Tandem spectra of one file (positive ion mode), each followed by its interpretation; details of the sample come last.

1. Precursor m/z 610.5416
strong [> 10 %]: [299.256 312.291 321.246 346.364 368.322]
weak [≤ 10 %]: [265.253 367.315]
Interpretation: Ion formula probably C37H72NO5+. A better scan would help confirm this. It comes off at 1370 s.

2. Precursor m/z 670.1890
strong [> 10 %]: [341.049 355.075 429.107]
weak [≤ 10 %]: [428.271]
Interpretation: Likely siloxane background ion. A better scan would help confirm this. Confidence 0.93. It comes off at 1286 s.

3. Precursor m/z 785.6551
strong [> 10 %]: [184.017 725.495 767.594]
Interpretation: Likely formula C45H89N2O6P ([M+H]+, ion C45H90N2O6P+). Confidence 0.73. It comes off at 1347 s.
Peak formulas, by exact mass: 184.017 C7H7NO3P+

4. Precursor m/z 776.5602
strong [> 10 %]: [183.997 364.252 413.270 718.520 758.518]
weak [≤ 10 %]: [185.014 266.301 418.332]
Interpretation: Ion formula probably C45H79NO7P+. It comes off at 1260 s.

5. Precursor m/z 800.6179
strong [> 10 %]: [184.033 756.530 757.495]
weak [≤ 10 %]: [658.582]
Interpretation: Ion formula probably C45H87NO8P+. It comes off at 1297 s.

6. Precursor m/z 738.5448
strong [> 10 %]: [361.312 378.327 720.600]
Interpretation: Likely formula C42H78NO8P ([M+H-H2O]+, ion C42H77NO7P+). Confidence 0.74. It comes off at 1278 s.
Peak formulas, by exact mass: 361.312 C24H41O2+

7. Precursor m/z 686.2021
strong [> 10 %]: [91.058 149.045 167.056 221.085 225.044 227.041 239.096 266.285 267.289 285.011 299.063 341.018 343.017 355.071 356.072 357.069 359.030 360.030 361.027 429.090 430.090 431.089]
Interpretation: Likely siloxane background ion. Confidence 0.95. It comes off at 1312 s.

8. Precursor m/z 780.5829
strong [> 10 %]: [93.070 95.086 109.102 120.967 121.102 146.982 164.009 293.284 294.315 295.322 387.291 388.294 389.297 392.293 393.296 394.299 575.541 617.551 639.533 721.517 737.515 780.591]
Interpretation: Low-mass fragments fit 121.102 C9H13+, 109.102 C8H13+, 95.086 C7H11+, 93.070 C7H9+. Formula: undetermined. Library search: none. It comes off at 1325 s.

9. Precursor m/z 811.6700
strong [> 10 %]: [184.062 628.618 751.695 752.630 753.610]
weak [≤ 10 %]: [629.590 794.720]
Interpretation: The ion is C47H92N2O6P+. A better scan would help confirm this. It comes off at 1343 s.

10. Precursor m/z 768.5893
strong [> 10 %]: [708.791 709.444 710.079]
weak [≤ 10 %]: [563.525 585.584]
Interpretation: Ion formula probably C42H84NNaO7P+. Much of the strong signal is not assigned to this ion. It comes off at 1301 s.

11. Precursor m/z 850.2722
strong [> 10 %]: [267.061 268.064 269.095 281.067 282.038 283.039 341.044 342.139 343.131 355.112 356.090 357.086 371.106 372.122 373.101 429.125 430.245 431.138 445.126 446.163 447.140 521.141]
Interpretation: Likely siloxane background ion. A better scan would help confirm this. Confidence 0.93. It comes off at 1284 s.

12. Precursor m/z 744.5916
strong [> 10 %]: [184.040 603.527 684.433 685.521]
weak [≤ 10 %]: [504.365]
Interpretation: Ion formula probably C42H83NO7P+. A better scan would help confirm this. Confidence 0.72. It comes off at 1299 s.
Peak formulas, by exact mass: 685.521 C39H74O7P+ (C3H9N lost); 184.040 C11H6NO2+

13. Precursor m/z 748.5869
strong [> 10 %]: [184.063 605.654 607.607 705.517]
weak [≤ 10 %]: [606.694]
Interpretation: Ion formula probably C41H83NO8P+. A better scan would help confirm this. Much of the strong signal is not assigned to this ion. It comes off at 1268 s.

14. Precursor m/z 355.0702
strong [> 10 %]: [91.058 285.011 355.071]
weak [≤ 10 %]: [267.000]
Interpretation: Likely siloxane background ion. A better scan would help confirm this. Confidence 0.93. It comes off at 1242 s.

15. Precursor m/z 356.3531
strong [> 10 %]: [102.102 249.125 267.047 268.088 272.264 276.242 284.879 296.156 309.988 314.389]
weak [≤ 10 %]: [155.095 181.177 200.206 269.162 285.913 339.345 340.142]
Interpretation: Ion formula probably C22H46NO2+. Much of the strong signal is not assigned to this ion. It comes off at 1375 s.

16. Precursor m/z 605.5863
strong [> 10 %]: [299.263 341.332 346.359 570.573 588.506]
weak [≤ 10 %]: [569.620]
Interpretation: Likely inorganic or metal-containing ion. A better scan would help confirm this. Confidence 0.78. It comes off at 1369 s.

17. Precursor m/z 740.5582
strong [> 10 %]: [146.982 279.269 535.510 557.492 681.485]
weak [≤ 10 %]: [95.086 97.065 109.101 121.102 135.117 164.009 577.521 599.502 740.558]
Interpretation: Likely formula C40H80NO7P ([M+Na]+, ion C40H80NNaO7P+). Likely class: Glycerophospholipids. Confidence 0.88. It comes off at 1284 s.
Peak formulas, by exact mass: 740.558 C40H80NNaO7P+ (precursor); 681.485 C37H71NaO7P+ (C3H9N lost); 577.521 C37H69O4+; 557.492 C35H66NaO3+; 535.510 C35H67O3+; 279.269 C19H35O+; 164.009 C2H8NNaO4P+; 146.982 C2H5NaO4P+; 135.117 C10H15+; 121.102 C9H13+; 109.101 C8H13+; 97.065 C6H9O+; 95.086 C7H11+

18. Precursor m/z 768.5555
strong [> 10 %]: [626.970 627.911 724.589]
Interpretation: Ion formula probably C43H79NO8P+. Much of the strong signal is not assigned to this ion. It comes off at 1270 s.

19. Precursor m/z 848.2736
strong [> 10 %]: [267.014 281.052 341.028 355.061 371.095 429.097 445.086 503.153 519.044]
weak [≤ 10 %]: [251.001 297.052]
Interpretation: Likely siloxane background ion. A better scan would help confirm this. Confidence 0.93. It comes off at 1284 s.

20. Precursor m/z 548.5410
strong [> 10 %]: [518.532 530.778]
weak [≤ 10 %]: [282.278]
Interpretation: The ion is C36H70NO2+. A better scan would help confirm this. Much of the strong signal is not assigned to this ion. It comes off at 1353 s.

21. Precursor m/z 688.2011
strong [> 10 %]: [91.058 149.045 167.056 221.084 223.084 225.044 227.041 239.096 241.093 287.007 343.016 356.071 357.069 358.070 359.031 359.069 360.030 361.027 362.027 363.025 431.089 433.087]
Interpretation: Low-mass fragments fit 149.045 C5H9O5+. Formula: undetermined. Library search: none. It comes off at 1314 s.

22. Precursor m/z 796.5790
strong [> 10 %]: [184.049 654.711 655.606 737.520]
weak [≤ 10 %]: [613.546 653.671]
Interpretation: Ion formula probably C45H81NO8P+. What was isolated is the M+2 isotope of that ion. Confidence 0.65. It comes off at 1278 s.

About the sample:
Organism or sample type: Homo sapiens
Instrument: LTQ Orbitrap Velos
Strain: HEK293T
Time: 48 h
Material: cells
Treatment: GFP plasmid
Dataset: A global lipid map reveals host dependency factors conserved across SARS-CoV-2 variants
